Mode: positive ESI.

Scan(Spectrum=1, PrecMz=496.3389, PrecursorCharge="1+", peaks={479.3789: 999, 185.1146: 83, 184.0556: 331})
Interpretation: Ion formula probably C24H51NO7P+. This scan alone may not settle the call. Much of the strong signal is not assigned to this ion. Elutes at 5231 s. Collision energy 35.

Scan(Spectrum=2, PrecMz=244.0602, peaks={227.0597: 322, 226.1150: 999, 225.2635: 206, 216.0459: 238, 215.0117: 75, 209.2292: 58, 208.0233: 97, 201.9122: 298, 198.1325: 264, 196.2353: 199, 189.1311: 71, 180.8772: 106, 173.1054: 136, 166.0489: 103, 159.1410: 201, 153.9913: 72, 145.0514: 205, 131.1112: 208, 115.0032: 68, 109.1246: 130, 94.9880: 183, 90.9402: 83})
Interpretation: Ion formula probably C13H10NO4+. This ion alone may not settle the call. Much of the strong signal is not assigned to this ion. Elutes at 5234 s. Collision energy 35.

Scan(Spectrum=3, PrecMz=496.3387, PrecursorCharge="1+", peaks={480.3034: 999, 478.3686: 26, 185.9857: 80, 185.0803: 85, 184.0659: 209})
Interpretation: Ion formula probably C24H51NO7P+. This scan alone may not settle the call. Much of the strong signal is not assigned to this ion. Elutes at 5235 s. Collision energy 35.

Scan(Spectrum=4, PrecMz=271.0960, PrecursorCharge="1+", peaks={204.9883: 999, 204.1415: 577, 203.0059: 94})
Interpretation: Composition C16H15O4+; not identified further. This scan alone may not settle the call. Much of the strong signal is not assigned to this ion. Elutes at 5236 s. Collision energy 35.

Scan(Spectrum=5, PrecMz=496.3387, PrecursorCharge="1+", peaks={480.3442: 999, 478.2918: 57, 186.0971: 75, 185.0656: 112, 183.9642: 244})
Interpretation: Ion formula probably C24H51NO7P+. Elutes at 5237 s. Collision energy 35.

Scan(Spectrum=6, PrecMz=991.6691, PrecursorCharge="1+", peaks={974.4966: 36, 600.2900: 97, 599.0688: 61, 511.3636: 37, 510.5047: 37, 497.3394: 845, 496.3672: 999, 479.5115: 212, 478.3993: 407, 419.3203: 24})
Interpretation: Tentatively the lipid LPC 16:0 (C24H50NO7P, [2M+H]+). This ion alone may not settle the call. Elutes at 5242 s. Collision energy 35.
Peak assignments: 600.2900: C22H52NO13P2+; 496.3672: C25H56NO4P2+

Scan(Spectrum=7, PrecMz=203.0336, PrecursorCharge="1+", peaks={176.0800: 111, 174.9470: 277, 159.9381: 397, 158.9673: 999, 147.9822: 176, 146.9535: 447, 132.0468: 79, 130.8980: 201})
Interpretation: Reads as inorganic or metal-containing ion. Elutes at 5244 s. Collision energy 35.

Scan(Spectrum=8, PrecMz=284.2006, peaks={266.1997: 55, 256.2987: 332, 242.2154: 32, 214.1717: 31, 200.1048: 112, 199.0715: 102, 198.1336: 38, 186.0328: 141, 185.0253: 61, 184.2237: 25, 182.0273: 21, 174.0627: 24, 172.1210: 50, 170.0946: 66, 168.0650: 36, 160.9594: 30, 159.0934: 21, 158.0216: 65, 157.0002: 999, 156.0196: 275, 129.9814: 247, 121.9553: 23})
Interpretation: Composition C19H26NO+; not identified further. This scan alone may not settle the call. Much of the strong signal is not assigned to this ion. Elutes at 5245 s. Collision energy 35.

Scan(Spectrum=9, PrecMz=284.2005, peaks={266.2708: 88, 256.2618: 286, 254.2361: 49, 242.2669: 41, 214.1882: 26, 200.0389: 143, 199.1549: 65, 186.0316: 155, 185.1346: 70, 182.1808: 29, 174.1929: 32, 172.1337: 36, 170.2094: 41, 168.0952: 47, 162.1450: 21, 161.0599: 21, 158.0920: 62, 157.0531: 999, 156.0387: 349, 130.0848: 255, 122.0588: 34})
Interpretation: Composition C19H26NO+; not identified further. This scan alone may not settle the call. Elutes at 5248 s. Collision energy 35.

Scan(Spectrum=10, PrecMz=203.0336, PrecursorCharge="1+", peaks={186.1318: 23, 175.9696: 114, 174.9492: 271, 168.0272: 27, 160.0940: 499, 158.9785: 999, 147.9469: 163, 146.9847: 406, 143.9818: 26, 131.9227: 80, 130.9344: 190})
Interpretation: Reads as inorganic or metal-containing ion. Elutes at 5248 s. Collision energy 35.

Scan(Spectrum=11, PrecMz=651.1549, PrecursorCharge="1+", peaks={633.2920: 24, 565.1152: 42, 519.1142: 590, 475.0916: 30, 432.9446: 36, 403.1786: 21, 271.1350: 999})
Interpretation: Composition C29H31O17+; not identified further. This scan alone may not settle the call. Elutes at 5252 s. Collision energy 35.

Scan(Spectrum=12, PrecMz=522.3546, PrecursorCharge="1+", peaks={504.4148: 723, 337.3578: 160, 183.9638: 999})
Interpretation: Ion formula probably C26H53NO7P+. Elutes at 5254 s. Collision energy 35.
Peak assignments: 183.9638: C2H3NO7P+

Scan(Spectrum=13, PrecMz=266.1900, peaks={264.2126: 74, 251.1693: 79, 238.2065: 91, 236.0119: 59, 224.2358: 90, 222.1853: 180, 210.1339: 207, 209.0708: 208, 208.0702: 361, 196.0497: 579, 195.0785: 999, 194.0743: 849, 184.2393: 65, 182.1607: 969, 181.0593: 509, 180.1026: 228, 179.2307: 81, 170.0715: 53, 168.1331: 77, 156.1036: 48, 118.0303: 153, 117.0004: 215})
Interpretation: Ion formula probably C19H24N+. This ion alone may not settle the call. Much of the strong signal is not assigned to this ion. Elutes at 5256 s. Collision energy 35.

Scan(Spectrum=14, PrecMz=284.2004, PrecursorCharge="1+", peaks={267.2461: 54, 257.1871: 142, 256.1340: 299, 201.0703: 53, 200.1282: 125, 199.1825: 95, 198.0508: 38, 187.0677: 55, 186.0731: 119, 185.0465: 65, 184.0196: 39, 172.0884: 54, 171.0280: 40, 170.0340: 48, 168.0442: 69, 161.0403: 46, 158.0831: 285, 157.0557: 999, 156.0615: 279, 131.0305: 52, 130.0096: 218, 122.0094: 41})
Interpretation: Composition C19H26NO+; not identified further. This scan alone may not settle the call. Much of the strong signal is not assigned to this ion. Elutes at 5259 s. Collision energy 35.

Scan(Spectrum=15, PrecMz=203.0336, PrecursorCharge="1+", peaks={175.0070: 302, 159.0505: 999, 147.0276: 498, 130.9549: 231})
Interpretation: Composition C11H7O4+; not identified further. This scan alone may not settle the call. Much of the strong signal is not assigned to this ion. Elutes at 5260 s. Collision energy 35.

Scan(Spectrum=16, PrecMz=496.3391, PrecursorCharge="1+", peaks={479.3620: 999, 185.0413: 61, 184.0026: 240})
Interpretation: Ion formula probably C24H51NO7P+. This scan alone may not settle the call. Much of the strong signal is not assigned to this ion. Elutes at 5265 s. Collision energy 35.

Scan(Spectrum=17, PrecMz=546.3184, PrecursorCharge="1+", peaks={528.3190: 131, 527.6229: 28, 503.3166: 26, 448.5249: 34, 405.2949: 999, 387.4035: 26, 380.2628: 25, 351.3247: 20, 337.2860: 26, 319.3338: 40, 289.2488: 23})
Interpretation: Ion formula probably C27H49NO8P+. This scan alone may not settle the call. Elutes at 5266 s. Collision energy 35.

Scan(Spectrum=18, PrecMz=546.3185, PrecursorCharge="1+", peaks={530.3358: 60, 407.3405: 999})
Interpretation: Tentatively the lipid PE 22:3 (C27H48NO8P, [M+H]+). This scan alone may not settle the call. Elutes at 5270 s. Collision energy 35.
Peak assignments: 407.3405: C25H45NO3+•

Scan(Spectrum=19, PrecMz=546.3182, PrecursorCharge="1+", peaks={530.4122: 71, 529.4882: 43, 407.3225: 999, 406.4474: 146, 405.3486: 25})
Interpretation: Ion formula probably C27H49NO8P+. This scan alone may not settle the call. Elutes at 5271 s. Collision energy 35.

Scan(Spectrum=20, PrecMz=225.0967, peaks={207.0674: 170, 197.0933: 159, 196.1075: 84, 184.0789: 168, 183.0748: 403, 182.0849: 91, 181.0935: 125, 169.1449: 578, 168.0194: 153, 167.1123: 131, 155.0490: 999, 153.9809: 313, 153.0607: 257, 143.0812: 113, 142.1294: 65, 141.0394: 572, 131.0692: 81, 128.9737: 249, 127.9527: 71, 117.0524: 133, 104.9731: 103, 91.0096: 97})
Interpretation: Unknown. The spectrum may be mixed. Elutes at 5273 s. Collision energy 35.

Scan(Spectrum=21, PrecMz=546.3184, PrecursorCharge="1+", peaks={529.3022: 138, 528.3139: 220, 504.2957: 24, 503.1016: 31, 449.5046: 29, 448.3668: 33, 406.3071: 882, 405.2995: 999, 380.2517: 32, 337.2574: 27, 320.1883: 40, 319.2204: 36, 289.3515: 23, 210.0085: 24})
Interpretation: Tentatively the lipid PE 22:3 (C27H48NO8P, [M+H]+). Elutes at 5273 s. Collision energy 35.
Peak assignments: 406.3071: C21H45NO4P+; 405.2995: C25H41O4+

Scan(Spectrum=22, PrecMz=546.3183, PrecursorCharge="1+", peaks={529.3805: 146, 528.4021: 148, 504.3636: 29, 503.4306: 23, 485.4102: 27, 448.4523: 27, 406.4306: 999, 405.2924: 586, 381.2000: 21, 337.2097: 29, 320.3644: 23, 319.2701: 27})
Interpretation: Ion formula probably C27H49NO8P+. This scan alone may not settle the call. Much of the strong signal is not assigned to this ion. Elutes at 5275 s. Collision energy 35.

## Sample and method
Listed for the study as a whole: Petroselinum crispum, blank sample
MS platform: LTQ-FT (Thermo Fisher Scientific)
Run details: organism: Petroselinum crispum; tissue: shoot; treatment: greenhouse grown, 34S labeled
Project: LC-MS analysis of parsley
Accession: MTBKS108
